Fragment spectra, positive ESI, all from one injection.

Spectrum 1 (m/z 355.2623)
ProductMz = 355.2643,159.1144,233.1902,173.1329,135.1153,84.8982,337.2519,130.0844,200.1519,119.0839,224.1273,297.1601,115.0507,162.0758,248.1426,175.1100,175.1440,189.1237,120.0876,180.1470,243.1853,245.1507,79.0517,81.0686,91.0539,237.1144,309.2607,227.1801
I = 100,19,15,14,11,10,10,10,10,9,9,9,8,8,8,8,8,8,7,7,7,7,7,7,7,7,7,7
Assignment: The ion is C24H35O2+. It comes off at 375 s.

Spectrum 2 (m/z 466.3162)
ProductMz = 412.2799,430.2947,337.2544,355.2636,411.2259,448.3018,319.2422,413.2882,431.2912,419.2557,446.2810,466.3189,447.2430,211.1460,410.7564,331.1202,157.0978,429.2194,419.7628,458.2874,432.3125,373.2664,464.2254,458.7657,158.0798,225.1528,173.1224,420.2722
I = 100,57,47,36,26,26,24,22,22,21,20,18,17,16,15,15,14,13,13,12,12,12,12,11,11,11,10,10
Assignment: [M+H]+ of C26H43NO6; a weak lead is glycocholic acid, CC(CCC(=O)NCC(=O)O)C1CCC2C3C(O)CC4CC(O)CCC4(C)C3CC(O)C12C or something close to it. Likely class: Steroids and steroid derivatives. It comes off at 375 s.
Fragment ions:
- 158.0798: C7H12NO3+
- 211.1460: C16H19+
- 319.2422: C24H31+
- 337.2544: C17H37O6+
- 355.2636: C24H35O2+
- 412.2799: C26H38NO3+ (3 H2O lost)
- 413.2882: C23H41O6+ (C3H3N lost)
- 420.2722: C24H38NO5+ (C2H6O lost)
- 430.2947: C26H40NO4+ (2 H2O lost)
- 448.3018: C26H42NO5+ (H2O lost)

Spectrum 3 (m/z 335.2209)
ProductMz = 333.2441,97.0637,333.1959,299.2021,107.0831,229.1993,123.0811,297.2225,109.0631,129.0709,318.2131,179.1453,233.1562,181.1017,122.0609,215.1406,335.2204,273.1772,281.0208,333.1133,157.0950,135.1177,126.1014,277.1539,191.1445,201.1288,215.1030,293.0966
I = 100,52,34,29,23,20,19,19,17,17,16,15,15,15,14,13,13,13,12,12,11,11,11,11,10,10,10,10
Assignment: Ion formula probably C20H31O4+. Much of the strong signal is not assigned to this ion. It comes off at 375 s.

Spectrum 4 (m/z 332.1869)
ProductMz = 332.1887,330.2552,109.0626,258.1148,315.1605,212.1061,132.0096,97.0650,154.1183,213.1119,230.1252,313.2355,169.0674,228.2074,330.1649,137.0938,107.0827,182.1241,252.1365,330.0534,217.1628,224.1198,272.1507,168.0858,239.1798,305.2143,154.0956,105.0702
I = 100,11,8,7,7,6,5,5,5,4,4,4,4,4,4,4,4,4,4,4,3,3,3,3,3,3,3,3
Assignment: Mass differences fit NH3 to 315.1605. Low-mass fragments fit 105.0702 C8H9+, 97.0650 C6H9O+. It comes off at 377 s.

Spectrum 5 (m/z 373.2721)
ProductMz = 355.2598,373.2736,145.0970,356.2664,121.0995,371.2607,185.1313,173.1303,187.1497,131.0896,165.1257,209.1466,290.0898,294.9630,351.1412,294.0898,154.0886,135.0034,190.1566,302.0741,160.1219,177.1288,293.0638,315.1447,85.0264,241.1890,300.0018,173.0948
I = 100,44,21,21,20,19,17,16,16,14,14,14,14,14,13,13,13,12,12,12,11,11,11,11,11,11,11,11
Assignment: The ion is C24H37O3+. It comes off at 377 s.

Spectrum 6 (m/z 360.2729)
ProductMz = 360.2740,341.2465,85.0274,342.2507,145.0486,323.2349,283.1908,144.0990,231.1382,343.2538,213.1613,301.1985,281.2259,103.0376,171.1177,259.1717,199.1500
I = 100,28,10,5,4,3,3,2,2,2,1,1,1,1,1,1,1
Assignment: Ion formula probably C19H38NO5+. A better scan would help confirm this. It comes off at 379 s.

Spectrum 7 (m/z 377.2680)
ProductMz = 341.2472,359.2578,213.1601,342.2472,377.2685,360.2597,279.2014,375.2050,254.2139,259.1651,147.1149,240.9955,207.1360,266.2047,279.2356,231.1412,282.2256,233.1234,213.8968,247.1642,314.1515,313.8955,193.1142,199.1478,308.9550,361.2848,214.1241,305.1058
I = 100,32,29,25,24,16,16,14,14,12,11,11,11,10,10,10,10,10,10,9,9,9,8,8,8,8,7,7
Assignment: Ion C23H37O4+, likely [M+H]+ of C23H36O4; structure open. It comes off at 381 s.

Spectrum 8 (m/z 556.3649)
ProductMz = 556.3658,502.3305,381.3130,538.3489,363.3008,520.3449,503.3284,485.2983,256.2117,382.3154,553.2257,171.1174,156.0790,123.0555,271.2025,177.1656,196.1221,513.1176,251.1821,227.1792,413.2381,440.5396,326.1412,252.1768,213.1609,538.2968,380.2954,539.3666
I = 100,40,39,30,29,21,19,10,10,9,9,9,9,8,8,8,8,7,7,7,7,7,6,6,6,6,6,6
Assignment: Ion C30H54NO6S+, likely [M+H]+ of C30H53NO6S; structure open. Likely class: Steroids and steroid derivatives. A better scan would help confirm this. It comes off at 384 s.
Fragment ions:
- 156.0790: C11H10N+
- 213.1609: C16H21+
- 227.1792: C17H23+
- 271.2025: C19H27O+
- 326.1412: C16H24NO4S+
- 363.3008: C27H39+
- 502.3305: C30H48NO3S+ (3 H2O lost)
- 520.3449: C30H50NO4S+ (2 H2O lost)
- 538.3489: C30H52NO5S+ (H2O lost)
- 556.3658: C30H54NO6S+ (precursor)

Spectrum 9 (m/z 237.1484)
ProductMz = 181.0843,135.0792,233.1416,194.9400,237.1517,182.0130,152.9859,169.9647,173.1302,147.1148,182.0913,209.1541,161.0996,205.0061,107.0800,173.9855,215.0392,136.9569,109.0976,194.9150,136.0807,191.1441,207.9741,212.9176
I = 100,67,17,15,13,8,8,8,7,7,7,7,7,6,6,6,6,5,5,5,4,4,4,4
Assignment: The ion is C14H21O3+. A better scan would help confirm this. It comes off at 384 s.
Fragment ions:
- 135.0792: C9H11O+
- 147.1148: C11H15+ (C3H6O3 lost)
- 173.1302: C13H17+ (CH2O2 + H2O lost)
- 181.0843: C10H13O3+ (C4H8 lost)

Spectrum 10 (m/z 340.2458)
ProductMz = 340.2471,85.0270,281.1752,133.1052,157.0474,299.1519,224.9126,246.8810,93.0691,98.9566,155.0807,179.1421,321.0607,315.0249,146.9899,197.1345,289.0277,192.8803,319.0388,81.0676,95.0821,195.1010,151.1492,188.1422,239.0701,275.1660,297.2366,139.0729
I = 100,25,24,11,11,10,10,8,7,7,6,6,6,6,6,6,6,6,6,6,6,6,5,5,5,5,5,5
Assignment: Ion formula probably C19H34NO4+. It comes off at 384 s.

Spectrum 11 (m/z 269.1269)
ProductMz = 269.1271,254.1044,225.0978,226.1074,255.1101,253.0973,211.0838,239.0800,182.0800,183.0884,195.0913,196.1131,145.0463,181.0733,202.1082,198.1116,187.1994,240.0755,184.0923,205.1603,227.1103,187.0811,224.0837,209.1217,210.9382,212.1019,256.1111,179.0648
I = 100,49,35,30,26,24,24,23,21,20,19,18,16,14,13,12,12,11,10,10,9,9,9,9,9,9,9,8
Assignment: Ion C16H17N2O2+, likely [M+H]+ of C16H16N2O2; structure open. It comes off at 386 s.

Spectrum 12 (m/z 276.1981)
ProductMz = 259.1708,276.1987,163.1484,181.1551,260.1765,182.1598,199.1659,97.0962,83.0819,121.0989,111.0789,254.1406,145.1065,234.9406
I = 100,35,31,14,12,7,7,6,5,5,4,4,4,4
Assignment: Candidate ion formulas, none certain: C14H30NO2S+ 0.63. If right, neutral C14H29NO2S, [M+H]+. Under C14H30NO2S+: fragments: 259.1708 C14H27O2S+, 163.1484 C12H19+, 111.0789 C7H11O+. Mass differences fit NH3 to 259.1708. It comes off at 390 s.

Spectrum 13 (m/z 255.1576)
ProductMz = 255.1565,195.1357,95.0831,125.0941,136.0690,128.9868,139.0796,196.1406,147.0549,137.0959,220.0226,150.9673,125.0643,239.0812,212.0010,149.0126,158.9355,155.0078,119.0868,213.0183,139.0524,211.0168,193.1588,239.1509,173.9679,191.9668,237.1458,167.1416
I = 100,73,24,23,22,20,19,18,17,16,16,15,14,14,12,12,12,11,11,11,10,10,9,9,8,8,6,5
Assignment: Ion formula probably C14H23O4+. A better scan would help confirm this. It comes off at 391 s.

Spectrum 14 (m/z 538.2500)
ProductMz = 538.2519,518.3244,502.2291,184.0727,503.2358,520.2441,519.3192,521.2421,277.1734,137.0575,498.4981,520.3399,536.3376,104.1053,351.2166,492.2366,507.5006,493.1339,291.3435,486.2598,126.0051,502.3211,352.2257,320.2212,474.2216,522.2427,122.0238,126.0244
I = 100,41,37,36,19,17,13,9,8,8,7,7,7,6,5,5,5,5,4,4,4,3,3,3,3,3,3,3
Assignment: Mass differences fit 2 H2O to 502.2291. Low-mass fragments fit 104.1053 C5H14NO+. It comes off at 396 s.

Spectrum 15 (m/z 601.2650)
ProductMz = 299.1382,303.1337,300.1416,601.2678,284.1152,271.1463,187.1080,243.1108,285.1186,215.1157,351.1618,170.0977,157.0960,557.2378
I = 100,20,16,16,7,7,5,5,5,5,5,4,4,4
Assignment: Ion formula probably C33H37N4O7+. Likely class: Tetrapyrroles and derivatives. It comes off at 400 s.
Fragment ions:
- 157.0960: C7H13N2O2+
- 187.1080: C8H15N2O3+
- 215.1157: C13H15N2O+
- 243.1108: C14H15N2O2+
- 284.1152: C19H14N3+
- 285.1186: C11H17N4O5+
- 299.1382: C17H19N2O3+
- 351.1618: C16H23N4O5+
- 557.2378: C31H33N4O6+ (C2H4O lost)
- 601.2678: C33H37N4O7+ (precursor)

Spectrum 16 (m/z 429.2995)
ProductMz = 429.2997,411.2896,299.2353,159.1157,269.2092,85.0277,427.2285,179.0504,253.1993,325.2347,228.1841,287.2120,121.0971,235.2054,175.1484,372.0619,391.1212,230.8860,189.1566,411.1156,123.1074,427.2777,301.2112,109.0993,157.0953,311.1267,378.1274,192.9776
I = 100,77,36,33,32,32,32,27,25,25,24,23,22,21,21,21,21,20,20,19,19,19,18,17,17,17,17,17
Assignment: Ion formula probably C27H41O4+. It comes off at 401 s.

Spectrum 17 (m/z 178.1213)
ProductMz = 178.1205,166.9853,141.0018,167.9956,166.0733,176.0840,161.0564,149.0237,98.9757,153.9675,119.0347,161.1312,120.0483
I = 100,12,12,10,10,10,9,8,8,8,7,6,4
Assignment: Ion formula probably C11H16NO+. A better scan would help confirm this. It comes off at 402 s.

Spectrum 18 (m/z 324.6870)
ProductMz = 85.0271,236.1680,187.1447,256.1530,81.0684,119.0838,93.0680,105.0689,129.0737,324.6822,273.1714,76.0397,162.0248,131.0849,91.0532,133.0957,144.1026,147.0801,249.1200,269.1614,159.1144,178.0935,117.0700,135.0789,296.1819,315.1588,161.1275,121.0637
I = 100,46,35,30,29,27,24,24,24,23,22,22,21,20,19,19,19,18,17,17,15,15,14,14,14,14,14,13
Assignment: Low-mass fragments fit 117.0700 C9H9+, 105.0689 C8H9+, 76.0397 C2H6NO2+. It comes off at 403 s.

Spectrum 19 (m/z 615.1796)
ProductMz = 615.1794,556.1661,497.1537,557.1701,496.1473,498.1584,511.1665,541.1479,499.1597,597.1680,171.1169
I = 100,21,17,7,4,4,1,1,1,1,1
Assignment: Candidate ion formulas, none certain: C29H31N2O13+ 0.31. It comes off at 407 s.

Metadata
Source: Mus musculus
Acquired on: maXis
Study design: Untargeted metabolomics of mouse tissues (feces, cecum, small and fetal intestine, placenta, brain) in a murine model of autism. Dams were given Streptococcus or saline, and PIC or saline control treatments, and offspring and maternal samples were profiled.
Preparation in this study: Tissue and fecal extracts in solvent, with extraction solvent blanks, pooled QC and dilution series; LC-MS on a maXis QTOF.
Dataset: CalTech murine model autism study
Tags: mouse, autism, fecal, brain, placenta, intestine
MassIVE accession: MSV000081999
